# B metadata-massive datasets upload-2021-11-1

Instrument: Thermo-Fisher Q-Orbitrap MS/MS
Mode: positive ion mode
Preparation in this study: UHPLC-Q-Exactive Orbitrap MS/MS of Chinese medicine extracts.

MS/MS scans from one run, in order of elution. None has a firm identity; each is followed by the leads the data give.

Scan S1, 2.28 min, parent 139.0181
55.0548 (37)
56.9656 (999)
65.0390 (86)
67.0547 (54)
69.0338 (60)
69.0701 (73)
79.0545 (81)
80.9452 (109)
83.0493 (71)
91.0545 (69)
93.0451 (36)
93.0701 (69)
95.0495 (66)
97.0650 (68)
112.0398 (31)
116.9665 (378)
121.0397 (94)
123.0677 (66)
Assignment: Fragments with one fitting formula: 65.0390 C5H5+.

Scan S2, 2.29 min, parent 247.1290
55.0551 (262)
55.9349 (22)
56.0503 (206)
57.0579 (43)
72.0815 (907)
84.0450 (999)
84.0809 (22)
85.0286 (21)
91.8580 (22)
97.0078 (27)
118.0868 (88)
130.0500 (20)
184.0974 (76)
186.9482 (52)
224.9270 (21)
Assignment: Tentatively gamma-glutamylvaline, CC(C)C(NC(=O)CCC(N)C(=O)O)C(=O)O (C10H18N2O5, [M+H]+). Likely class: Carboxylic acids and derivatives. (p = 0.69).
Structure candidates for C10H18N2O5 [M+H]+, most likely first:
  gamma-glutamylvaline, CC(C)C(NC(=O)CCC(N)C(=O)O)C(=O)O 0.69
  2-amino-5-[[(1S)-1-carboxybutyl]amino]-5-oxopentanoic acid, CCCC(NC(=O)CCC(N)C(=O)O)C(=O)O 0.04
  something else 0.27
Fragment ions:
  m/z 55.0551 C4H7+
  m/z 56.0503 C3H6N+
  m/z 72.0815 C4H10N+
  m/z 84.0450 C4H6NO+
  m/z 118.0868 C5H12NO2+
  m/z 184.0974 C9H14NO3+ (loss of CH5NO2)

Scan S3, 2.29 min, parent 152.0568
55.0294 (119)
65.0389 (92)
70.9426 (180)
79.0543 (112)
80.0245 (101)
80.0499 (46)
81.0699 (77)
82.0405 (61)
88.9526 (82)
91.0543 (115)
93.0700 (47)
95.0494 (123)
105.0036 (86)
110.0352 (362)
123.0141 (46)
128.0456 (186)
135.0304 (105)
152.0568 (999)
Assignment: Ion formula C5H6N5O+; adduct and structure open.

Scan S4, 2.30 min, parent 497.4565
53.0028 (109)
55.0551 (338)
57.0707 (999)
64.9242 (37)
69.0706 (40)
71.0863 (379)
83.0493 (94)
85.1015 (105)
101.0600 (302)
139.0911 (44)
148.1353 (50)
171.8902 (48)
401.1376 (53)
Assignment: Best ion formula, uncertain: C31H61O4+. (p = 0.81).
Fragment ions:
  m/z 53.0028 C3HO+
  m/z 55.0551 C4H7+
  m/z 57.0707 C4H9+
  m/z 69.0706 C5H9+
  m/z 71.0863 C5H11+
  m/z 83.0493 C5H7O+
  m/z 85.1015 C6H13+
  m/z 101.0600 C5H9O2+

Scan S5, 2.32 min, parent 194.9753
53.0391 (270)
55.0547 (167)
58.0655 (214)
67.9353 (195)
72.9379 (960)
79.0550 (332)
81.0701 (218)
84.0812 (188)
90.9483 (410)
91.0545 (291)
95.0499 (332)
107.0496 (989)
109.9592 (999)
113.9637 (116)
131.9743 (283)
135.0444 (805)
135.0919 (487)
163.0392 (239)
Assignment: Not annotated.

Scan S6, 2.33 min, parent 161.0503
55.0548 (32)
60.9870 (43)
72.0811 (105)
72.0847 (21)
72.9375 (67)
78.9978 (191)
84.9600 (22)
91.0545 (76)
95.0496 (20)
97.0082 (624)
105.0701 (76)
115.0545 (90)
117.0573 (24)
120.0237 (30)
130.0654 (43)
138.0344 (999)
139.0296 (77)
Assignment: No confident match or formula.

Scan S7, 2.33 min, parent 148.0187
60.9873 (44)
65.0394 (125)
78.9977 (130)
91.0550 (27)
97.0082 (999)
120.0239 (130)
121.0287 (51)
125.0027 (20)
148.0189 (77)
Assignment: Ion formula C11H2N+; adduct and structure open. Possibly formed in the source.

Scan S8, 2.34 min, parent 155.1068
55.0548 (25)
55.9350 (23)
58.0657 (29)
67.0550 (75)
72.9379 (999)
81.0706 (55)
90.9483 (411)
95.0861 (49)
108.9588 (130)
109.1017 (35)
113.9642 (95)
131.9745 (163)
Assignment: C9H15O2+; most likely C9H14O2 as [M+H]+. No structure assigned. Some main peaks are unassigned, so the spectrum may be mixed.

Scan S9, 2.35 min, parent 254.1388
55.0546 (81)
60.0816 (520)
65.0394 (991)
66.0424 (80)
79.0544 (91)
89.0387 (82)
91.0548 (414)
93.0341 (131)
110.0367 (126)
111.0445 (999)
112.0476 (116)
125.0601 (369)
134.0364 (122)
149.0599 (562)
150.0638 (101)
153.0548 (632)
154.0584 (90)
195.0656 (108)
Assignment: Best ion formula, uncertain: C13H20NO4+. (p = 0.68).
Fragment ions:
  m/z 55.0546 C4H7+
  m/z 60.0816 C3H10N+
  m/z 65.0394 C5H5+
  m/z 79.0544 C6H7+
  m/z 89.0387 C7H5+
  m/z 91.0548 C7H7+
  m/z 93.0341 C6H5O+
  m/z 110.0367 C6H6O2+•
  m/z 111.0445 C6H7O2+
  m/z 125.0601 C7H9O2+
  m/z 134.0364 C8H6O2+•
  m/z 149.0599 C9H9O2+
  m/z 153.0548 C8H9O3+
  m/z 195.0656 C10H11O4+ (loss of C3H9N)

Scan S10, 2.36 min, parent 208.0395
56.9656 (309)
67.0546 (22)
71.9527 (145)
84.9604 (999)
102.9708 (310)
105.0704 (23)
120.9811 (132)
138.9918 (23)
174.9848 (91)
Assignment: Likely inorganic or metal-containing ion. (p = 0.80)

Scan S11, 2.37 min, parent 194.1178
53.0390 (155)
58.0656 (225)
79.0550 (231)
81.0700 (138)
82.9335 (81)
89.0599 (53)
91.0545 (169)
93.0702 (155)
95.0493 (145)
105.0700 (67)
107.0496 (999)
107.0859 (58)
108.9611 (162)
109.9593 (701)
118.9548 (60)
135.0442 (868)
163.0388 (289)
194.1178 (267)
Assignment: C11H16NO2+; most likely C11H15NO2 as [M+H]+. No structure assigned. (p = 0.90).
Fragment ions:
  m/z 53.0390 C4H5+
  m/z 58.0656 C3H8N+
  m/z 79.0550 C6H7+
  m/z 81.0700 C6H9+
  m/z 91.0545 C7H7+
  m/z 93.0702 C7H9+
  m/z 95.0493 C6H7O+ (loss of C5H9NO)
  m/z 105.0700 C8H9+ (loss of C3H7NO2)
  m/z 107.0496 C7H7O+ (loss of C4H9NO)
  m/z 107.0859 C8H11+ (loss of C3H5NO2)
  m/z 135.0442 C8H7O2+ (loss of C3H9N)
  m/z 194.1178 C11H16NO2+ precursor

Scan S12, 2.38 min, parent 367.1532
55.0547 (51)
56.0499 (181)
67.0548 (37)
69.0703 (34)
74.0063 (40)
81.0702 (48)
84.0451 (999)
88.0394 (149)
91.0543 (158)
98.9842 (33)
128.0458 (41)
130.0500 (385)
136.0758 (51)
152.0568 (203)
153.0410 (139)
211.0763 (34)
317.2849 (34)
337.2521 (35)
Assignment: Fragments with one fitting formula: 136.0758 C8H10NO+, 130.0500 C5H8NO3+, 91.0543 C7H7+, 88.0394 C3H6NO2+, 84.0451 C4H6NO+, 56.0499 C3H6N+, 55.0547 C4H7+.

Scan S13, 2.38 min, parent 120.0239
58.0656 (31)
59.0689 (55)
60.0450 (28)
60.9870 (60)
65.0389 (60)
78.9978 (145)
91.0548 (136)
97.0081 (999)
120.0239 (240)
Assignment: Unknown.

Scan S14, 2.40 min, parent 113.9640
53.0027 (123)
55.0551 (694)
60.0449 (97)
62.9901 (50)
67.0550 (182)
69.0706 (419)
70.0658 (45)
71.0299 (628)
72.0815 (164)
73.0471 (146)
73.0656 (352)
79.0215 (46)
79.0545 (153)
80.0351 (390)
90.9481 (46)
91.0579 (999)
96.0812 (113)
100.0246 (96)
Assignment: No confident match or formula.

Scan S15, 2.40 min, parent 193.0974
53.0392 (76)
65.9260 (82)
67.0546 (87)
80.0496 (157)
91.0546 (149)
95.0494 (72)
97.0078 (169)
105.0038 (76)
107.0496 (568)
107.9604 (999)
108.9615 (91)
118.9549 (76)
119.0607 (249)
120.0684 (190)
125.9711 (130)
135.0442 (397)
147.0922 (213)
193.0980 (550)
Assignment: Best ion formula, uncertain: C10H13N2O2+. (p = 0.61).
Fragment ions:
  m/z 53.0392 C4H5+
  m/z 67.0546 C5H7+
  m/z 80.0496 C5H6N+
  m/z 91.0546 C7H7+
  m/z 95.0494 C6H7O+ (loss of C4H6N2O)
  m/z 107.0496 C7H7O+ (loss of C3H6N2O)
  m/z 119.0607 C7H7N2+ (loss of C3H6O2)
  m/z 120.0684 C7H8N2+•
  m/z 135.0442 C8H7O2+ (loss of C2H6N2)
  m/z 147.0922 C9H11N2+ (loss of CH2O2)
  m/z 193.0980 C10H13N2O2+ precursor

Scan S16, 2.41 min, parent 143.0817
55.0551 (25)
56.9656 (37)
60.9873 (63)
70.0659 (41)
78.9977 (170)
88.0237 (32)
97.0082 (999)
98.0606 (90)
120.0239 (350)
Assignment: Best ion formula, uncertain: C6H11N2O2+. Some main peaks are unassigned, so the spectrum may be mixed.

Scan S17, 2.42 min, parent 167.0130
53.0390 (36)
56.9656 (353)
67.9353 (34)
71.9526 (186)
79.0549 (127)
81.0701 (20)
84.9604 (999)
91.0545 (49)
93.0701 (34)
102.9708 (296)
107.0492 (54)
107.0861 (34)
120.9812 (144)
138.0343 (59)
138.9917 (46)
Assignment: Likely calcium adduct ion: CaC5H7N2O2+. (p = 0.75)

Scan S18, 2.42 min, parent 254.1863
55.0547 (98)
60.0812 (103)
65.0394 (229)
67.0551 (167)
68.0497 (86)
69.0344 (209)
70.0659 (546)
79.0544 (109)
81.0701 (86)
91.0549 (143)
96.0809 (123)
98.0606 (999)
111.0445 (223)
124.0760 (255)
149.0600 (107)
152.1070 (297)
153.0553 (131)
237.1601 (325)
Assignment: C13H24N3O2+; most likely C13H20N2O2 as [M+NH4]+. No structure assigned. (p = 0.78).
Fragment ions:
  m/z 55.0547 C4H7+
  m/z 60.0812 C3H10N+
  m/z 65.0394 C5H5+
  m/z 67.0551 C5H7+
  m/z 68.0497 C4H6N+
  m/z 69.0344 C4H5O+
  m/z 70.0659 C4H8N+
  m/z 79.0544 C6H7+
  m/z 81.0701 C6H9+
  m/z 91.0549 C7H7+
  m/z 96.0809 C6H10N+
  m/z 98.0606 C5H8NO+
  m/z 111.0445 C6H7O2+
  m/z 124.0760 C7H10NO+
  m/z 152.1070 C9H14NO+
  m/z 237.1601 C13H21N2O2+ (loss of NH3)

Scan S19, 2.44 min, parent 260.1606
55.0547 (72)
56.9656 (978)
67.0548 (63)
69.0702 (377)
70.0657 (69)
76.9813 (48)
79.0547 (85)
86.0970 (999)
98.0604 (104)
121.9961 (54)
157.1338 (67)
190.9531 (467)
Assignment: Best ion formula, uncertain: C11H22N3O4+. This ion alone may not settle the call. (p = 0.89).
Fragment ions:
  m/z 55.0547 C4H7+
  m/z 67.0548 C5H7+
  m/z 69.0702 C5H9+
  m/z 70.0657 C4H8N+
  m/z 79.0547 C6H7+
  m/z 86.0970 C5H12N+
  m/z 98.0604 C5H8NO+
  m/z 157.1338 C8H17N2O+

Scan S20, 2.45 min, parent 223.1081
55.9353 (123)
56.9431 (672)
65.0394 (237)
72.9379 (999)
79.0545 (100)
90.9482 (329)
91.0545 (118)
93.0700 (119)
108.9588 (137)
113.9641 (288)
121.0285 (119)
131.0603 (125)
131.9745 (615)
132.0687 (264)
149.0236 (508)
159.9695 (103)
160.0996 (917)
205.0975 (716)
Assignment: Mass differences fit H2O to 205.0975. Fragments with one fitting formula: 131.0603 C8H7N2+, 93.0700 C7H9+, 91.0545 C7H7+, 79.0545 C6H7+.

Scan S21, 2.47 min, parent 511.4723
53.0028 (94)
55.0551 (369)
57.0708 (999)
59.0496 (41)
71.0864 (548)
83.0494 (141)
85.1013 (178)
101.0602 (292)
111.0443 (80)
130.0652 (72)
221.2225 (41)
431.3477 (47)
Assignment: Best ion formula, uncertain: C32H63O4+. (p = 0.75).
Fragment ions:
  m/z 53.0028 C3HO+
  m/z 55.0551 C4H7+
  m/z 57.0708 C4H9+
  m/z 59.0496 C3H7O+
  m/z 71.0864 C5H11+
  m/z 83.0494 C5H7O+
  m/z 85.1013 C6H13+
  m/z 101.0602 C5H9O2+
  m/z 111.0443 C6H7O2+

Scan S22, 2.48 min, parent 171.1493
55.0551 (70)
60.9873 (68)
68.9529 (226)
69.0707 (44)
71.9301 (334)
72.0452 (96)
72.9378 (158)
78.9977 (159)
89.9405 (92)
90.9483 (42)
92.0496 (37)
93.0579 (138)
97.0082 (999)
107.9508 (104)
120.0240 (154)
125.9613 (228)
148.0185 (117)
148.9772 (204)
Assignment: Best ion formula, uncertain: C9H19N2O+. This spectrum alone may not be enough to confirm it. Some main peaks are unassigned, so the spectrum may be mixed.

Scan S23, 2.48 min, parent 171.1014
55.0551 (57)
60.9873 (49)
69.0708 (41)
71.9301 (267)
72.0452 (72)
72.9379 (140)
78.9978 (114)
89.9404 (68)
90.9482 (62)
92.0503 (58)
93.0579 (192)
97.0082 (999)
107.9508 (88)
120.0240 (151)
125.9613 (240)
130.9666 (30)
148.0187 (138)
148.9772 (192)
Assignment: Best ion formula, uncertain: C9H15O3+. This spectrum alone may not be enough to confirm it. Some main peaks are unassigned, so the spectrum may be mixed.

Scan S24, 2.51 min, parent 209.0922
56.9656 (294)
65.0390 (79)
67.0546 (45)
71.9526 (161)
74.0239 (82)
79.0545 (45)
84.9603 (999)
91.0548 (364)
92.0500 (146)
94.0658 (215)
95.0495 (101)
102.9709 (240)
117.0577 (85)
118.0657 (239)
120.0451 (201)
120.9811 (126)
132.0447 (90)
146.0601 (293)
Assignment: Ion formula C10H13N2O3+; adduct and structure open. Some main peaks are unassigned, so the spectrum may be mixed.

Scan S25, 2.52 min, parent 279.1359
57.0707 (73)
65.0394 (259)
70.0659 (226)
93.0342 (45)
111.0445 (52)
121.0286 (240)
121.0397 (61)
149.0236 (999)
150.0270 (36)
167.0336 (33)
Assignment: Fragments with one fitting formula: 121.0397 C6H5N2O+, 111.0445 C6H7O2+.
